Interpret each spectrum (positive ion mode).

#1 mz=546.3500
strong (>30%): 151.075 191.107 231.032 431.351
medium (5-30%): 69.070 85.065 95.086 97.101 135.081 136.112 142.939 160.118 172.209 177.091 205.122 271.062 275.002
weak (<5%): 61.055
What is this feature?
Fragments with one fitting formula: 136.112 C9H14N+, 135.081 C9H11O+, 97.101 C7H13+, 95.086 C7H11+, 85.065 C5H9O+, 69.070 C5H9+. tR 5.9 min.

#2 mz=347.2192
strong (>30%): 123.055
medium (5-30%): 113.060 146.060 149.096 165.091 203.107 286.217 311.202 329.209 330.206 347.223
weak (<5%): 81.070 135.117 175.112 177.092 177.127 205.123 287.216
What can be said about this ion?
Ion formula probably C19H32NaO4+. Another ion of the same compound would help confirm this. Some main peaks are unassigned, so the spectrum may be mixed. tR 5.5 min.

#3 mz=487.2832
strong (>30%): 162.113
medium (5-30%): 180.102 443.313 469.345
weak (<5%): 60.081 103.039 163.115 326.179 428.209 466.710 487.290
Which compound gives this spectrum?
Formula candidates: C24H43N2O6S+ (score 0.61, explains 69%). Under C24H43N2O6S+: fragments: 443.313 C23H43N2O6+, 180.102 C10H14NO2+, 162.113 C7H16NO3+. tR 5.5 min.

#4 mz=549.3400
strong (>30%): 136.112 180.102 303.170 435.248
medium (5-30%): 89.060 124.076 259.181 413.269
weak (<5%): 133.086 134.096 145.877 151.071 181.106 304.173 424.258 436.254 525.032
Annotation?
Fragments with one fitting formula: 136.112 C9H14N+, 124.076 C7H10NO+, 89.060 C4H9O2+. tR 5.4 min.

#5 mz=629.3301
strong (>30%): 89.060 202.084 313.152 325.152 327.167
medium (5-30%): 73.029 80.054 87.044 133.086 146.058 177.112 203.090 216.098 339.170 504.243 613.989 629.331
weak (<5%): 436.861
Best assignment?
C34H46N4NaO6+; most likely C34H46N4O6 as [M+Na]+. No structure assigned. (p = 0.72). tR 5.4 min.
Fragment ions: 73.029 C3H5O2+; 87.044 C4H7O2+; 146.058 C7H9NNaO+; 202.084 C10H13NNaO2+; 216.098 C8H14N3O4+; 339.170 C20H23N2O3+; 629.331 C34H46N4NaO6+ precursor
Chance of each structure for C34H46N4O6 [M+Na]+: CCC1=C(C)C(C(C)c2[nH]c(Cc3[nH]c(CC4NC(=O)C(C)=C4CC)c(C)c3CCC(=O)O)c(CCC(=O)O)c2C)NC1=O: 0.15; not listed: 0.85

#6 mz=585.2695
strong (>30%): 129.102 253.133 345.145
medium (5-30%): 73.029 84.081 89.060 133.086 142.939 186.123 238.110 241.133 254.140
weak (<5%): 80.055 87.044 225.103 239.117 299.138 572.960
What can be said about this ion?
[M+H]+ of C33H36N4O6; a weak lead is C=CC1=C(C)C(=O)NC1=Cc1[nH]c(Cc2[nH]c(C=C3NC(=O)C(C)=C3CCC(=O)O)c(CCC(=O)O)c2C)c(C)c1C=C or something close to it. (p = 0.52). tR 5.6 min.
Fragment ions: 73.029 C3H5O2+; 84.081 C5H10N+; 129.102 C6H13N2O+; 186.123 C8H16N3O2+; 238.110 C15H14N2O+•; 241.133 C15H17N2O+; 253.133 C16H17N2O+; 345.145 C18H21N2O5+
Chance of each structure for C33H36N4O6 [M+H]+: C=CC1=C(C)C(=Cc2[nH]c(Cc3[nH]c(C=C4NC(=O)C(C)=C4CCC(=O)O)c(CCC(=O)O)c3C)c(C)c2C=C)NC1=O: 0.08; C=CC1=C(C)C(=O)NC1=Cc1[nH]c(Cc2[nH]c(C=C3NC(=O)C(C)=C3CCC(=O)O)c(CCC(=O)O)c2C)c(C)c1C=C: 0.06; C=CC1=C(C)C(=O)NC1=Cc1[nH]c(Cc2[nH]c(C=C3NC(=O)C(C)=C3CCC(=O)O)c(CCC(=O)O)c2C)c(C=C)c1C: 0.06; not listed: 0.80

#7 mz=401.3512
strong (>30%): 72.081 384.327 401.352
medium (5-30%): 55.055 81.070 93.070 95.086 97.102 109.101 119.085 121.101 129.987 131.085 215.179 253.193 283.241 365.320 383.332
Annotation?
Tentatively the lipid FA 22:5 amide of putrescine (C26H44N2O, [M+H]+). (p = 0.51). tR 6.0 min.
Fragment ions: 55.055 C4H7+; 72.081 C4H10N+; 81.070 C6H9+; 93.070 C7H9+; 95.086 C7H11+; 97.102 C7H13+; 109.101 C8H13+; 119.085 C9H11+; 121.101 C9H13+; 131.085 C10H11+; 215.179 C16H23+; 283.241 C21H31+; 384.327 C26H42NO+ loss of NH3; 401.352 C26H45N2O+ precursor

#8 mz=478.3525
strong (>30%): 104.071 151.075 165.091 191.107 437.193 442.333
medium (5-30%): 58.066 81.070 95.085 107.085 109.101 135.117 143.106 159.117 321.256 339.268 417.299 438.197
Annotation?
Ion formula probably C28H48NO5+. (p = 0.80). tR 5.5 min.
Fragment ions: 81.070 C6H9+; 95.085 C7H11+; 107.085 C8H11+; 109.101 C8H13+; 135.117 C10H15+; 143.106 C8H15O2+; 151.075 C9H11O2+; 159.117 C12H15+; 165.091 C10H13O2+; 191.107 C12H15O2+; 417.299 C26H41O4+ loss of C2H7NO; 442.333 C28H44NO3+ loss of 2 H2O

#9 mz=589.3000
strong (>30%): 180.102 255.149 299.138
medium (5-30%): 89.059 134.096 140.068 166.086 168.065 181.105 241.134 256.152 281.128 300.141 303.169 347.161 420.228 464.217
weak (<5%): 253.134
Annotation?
Ion formula probably C33H41N4O6+. (p = 0.66). tR 5.4 min.
Fragment ions: 134.096 C9H12N+; 166.086 C9H12NO2+; 180.102 C10H14NO2+; 241.134 C15H17N2O+; 255.149 C16H19N2O+; 281.128 C17H17N2O2+; 299.138 C17H19N2O3+; 347.161 C18H23N2O5+; 420.228 C25H30N3O3+; 464.217 C26H30N3O5+
Chance of each structure for C33H40N4O6 [M+H]+: C=CC1=C(C)C(Cc2[nH]c(Cc3[nH]c(CC4NC(=O)C(C)=C4C=C)c(C)c3CCC(=O)O)c(CCC(=O)O)c2C)NC1=O: 0.25; C=CC1=C(C)C(Cc2[nH]c(Cc3[nH]c(CC4NC(=O)C(C=C)=C4C)c(C)c3CCC(=O)O)c(CCC(=O)O)c2C)NC1=O (in silico): 0.04; not listed: 0.71

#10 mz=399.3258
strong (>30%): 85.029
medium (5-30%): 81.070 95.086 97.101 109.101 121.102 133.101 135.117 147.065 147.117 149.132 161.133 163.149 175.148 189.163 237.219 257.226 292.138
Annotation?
Formula candidates: C27H43O2+ (score 0.83, explains 89%). Under C27H43O2+: fragment formulas: 257.226 C19H29+, 189.163 C14H21+, 175.148 C13H19+, 163.149 C12H19+, 161.133 C12H17+, 149.132 C11H17+, 147.117 C11H15+, 135.117 C10H15+, 133.101 C10H13+, 121.102 C9H13+, 109.101 C8H13+, 97.101 C7H13+, 95.086 C7H11+, 85.029 C4H5O2+, 81.070 C6H9+. tR 6.1 min.

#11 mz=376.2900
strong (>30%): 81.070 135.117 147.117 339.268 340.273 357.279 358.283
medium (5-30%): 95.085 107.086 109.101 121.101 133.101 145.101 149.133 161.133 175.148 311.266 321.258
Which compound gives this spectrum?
Fragments with one fitting formula: 161.133 C12H17+, 147.117 C11H15+, 145.101 C11H13+, 135.117 C10H15+, 133.101 C10H13+, 121.101 C9H13+, 109.101 C8H13+, 107.086 C8H11+, 95.085 C7H11+, 81.070 C6H9+. tR 5.4 min.

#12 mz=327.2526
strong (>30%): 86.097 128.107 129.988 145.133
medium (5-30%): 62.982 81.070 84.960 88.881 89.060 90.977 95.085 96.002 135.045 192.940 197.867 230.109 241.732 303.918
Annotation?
Fragments with one fitting formula: 95.085 C7H11+, 89.060 C4H9O2+, 86.097 C5H12N+, 81.070 C6H9+. tR 5.9 min.

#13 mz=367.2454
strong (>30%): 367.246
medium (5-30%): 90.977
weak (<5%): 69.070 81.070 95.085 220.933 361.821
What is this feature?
Ion formula probably C19H36NaO5+. Another ion of the same compound would help confirm this. tR 5.8 min.

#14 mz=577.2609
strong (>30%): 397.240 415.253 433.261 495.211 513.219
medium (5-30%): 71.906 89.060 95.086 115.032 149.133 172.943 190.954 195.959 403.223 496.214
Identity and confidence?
Fragments with one fitting formula: 149.133 C11H17+, 95.086 C7H11+, 89.060 C4H9O2+. tR 5.5 min.

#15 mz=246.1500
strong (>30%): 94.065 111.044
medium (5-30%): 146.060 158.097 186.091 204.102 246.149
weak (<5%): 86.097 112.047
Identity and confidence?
C15H20NO2+; most likely C15H19NO2 as [M+H]+. No structure assigned. (p = 0.82). tR 5.4 min.
Fragment ions: 94.065 C6H8N+; 111.044 C6H7O2+; 146.060 C9H8NO+; 158.097 C11H12N+ loss of C4H8O2; 186.091 C12H12NO+ loss of C3H8O; 204.102 C12H14NO2+ loss of C3H6; 246.149 C15H20NO2+ precursor

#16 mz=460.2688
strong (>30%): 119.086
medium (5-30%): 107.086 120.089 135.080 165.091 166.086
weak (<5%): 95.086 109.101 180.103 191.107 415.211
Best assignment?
Ion formula probably C26H38NO6+. Another ion of the same compound would help confirm this. (p = 0.71). tR 5.5 min.
Fragment ions: 107.086 C8H11+; 119.086 C9H11+; 135.080 C9H11O+; 165.091 C10H13O2+; 166.086 C9H12NO2+; 180.103 C10H14NO2+

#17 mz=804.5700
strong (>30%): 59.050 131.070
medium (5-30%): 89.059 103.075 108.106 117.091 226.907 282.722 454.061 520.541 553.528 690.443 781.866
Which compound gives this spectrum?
Ion formula probably C39H82NO15+. (p = 0.69). tR 6.1 min.
Fragment ions: 59.050 C3H7O+; 89.059 C4H9O2+; 103.075 C5H11O2+; 117.091 C6H13O2+; 131.070 C6H11O3+
Chance of each structure for C39H78O15 [M+NH4]+: CC(O)COC(C)COC(C)COC(C)COC(C)COC(C)COC(C)COC(C)COC(C)COC(C)COC(C)COC(C)COC(C)C(=O)O (in silico): 0.11; CC(O)COC(C)COC(C)COC(C)COC(C)COC(C)COC(C)COC(C)COC(C)COC(C)COC(C)COC(C)COCCC(=O)O: 0.06; not listed: 0.83

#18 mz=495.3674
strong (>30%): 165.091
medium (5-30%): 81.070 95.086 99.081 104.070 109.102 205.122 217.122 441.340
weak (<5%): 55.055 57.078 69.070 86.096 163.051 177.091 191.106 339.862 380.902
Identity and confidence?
C29H51O6+; most likely C29H50O6 as [M+H]+. No structure assigned. (p = 0.88). tR 5.7 min.
Fragment ions: 69.070 C5H9+; 81.070 C6H9+; 95.086 C7H11+; 99.081 C6H11O+; 109.102 C8H13+; 165.091 C10H13O2+; 177.091 C11H13O2+; 191.106 C12H15O2+; 205.122 C13H17O2+; 217.122 C14H17O2+

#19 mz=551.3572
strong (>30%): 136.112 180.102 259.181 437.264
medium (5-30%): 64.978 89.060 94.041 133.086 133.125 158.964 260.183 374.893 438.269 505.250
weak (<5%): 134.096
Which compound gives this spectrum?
Fragments with one fitting formula: 136.112 C9H14N+, 133.086 C6H13O3+, 89.060 C4H9O2+. tR 5.7 min.

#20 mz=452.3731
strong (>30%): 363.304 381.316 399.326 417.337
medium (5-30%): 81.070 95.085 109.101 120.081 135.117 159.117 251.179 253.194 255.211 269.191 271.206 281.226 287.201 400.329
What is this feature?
C27H50NO4+; most likely C27H46O4 as [M+NH4]+. No structure assigned. (p = 0.94). tR 5.4 min.
Fragment ions: 81.070 C6H9+; 95.085 C7H11+; 109.101 C8H13+; 135.117 C10H15+; 159.117 C12H15+; 363.304 C27H39+ loss of H11NO4; 381.316 C27H41O+ loss of H9NO3; 399.326 C27H43O2+ loss of 2 H2O + NH3; 417.337 C27H45O3+ loss of H2O + NH3
Chance of each structure for C27H46O4 [M+NH4]+: 3alpha,7alpha,12alpha-trihydroxy-5beta-cholestan-26-al, CC(C=O)CCCC(C)C1CCC2C3C(O)CC4CC(O)CCC4(C)C3CC(O)C12C: 0.12; 5-Cholestene-3beta,7alpha,12alpha,25-tetrol, CC(CCCC(C)(C)O)C1CCC2C3C(O)C=C4CC(O)CCC4(C)C3CC(O)C12C: 0.04; CC(CCC(O)C(C)(C)O)C1CCC2C3C(O)CC4CC(=O)CCC4(C)C3CCC12C: 0.03; not listed: 0.81

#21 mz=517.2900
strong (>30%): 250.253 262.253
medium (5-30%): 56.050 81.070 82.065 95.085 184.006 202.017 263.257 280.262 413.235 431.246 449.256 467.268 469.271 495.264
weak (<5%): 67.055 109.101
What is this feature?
Formula candidates: C28H41N2O7+ (score 0.27, explains 80%). Fragments with one fitting formula: 95.085 C7H11+, 82.065 C5H8N+, 81.070 C6H9+, 56.050 C3H6N+. tR 5.4 min.

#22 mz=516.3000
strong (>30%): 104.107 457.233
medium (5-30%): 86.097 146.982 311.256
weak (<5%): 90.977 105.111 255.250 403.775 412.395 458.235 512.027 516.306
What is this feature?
Fragments with one fitting formula: 104.107 C5H14NO+, 86.097 C5H12N+. tR 5.8 min.

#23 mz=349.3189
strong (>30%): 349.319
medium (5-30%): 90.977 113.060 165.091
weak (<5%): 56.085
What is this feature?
Ion formula C20H42N2NaO+; adduct and structure open. Another ion of the same compound would help confirm this. tR 6.1 min.

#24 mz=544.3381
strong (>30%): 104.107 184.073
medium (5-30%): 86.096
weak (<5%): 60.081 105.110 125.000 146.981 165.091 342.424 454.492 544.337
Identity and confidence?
Tentatively the lipid LPC 20:4 (C28H50NO7P, [M+H]+). (p = 0.61). tR 6.0 min.
Fragment ions: 86.096 C5H12N+; 104.107 C5H14NO+; 184.073 C5H15NO4P+; 544.337 C28H51NO7P+ precursor

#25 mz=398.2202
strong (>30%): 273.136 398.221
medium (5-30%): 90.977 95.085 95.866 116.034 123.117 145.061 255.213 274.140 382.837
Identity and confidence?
Fragments with one fitting formula: 145.061 C5H9N2O3+, 123.117 C9H15+, 116.034 C4H6NO3+, 95.085 C7H11+. tR 6.0 min.

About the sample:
Organism: Homo sapiens
MS platform: Q Exactive
Preparation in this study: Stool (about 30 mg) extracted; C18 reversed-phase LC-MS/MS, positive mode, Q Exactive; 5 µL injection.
Material: feces
Clinical group: inflammatory bowel disease
Method: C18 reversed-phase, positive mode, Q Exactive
Dataset: SEED - Hyperbaric
Accession: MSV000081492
